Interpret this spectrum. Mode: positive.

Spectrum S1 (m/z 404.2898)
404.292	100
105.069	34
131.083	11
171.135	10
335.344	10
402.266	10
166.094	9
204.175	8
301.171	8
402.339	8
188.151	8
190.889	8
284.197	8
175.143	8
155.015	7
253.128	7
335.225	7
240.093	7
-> Best ion formula, uncertain: C26H39NNaO+. This ion alone may not settle the call. Eluted at 589 s.

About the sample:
Organism or sample type: Cyanobacteria
MS platform: maXis
Preparation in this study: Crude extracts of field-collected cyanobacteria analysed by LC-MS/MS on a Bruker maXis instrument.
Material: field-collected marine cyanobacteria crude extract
Method: maXis LC-MS/MS
Study: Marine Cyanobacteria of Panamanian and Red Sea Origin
Tags: cyanobacteria
Repository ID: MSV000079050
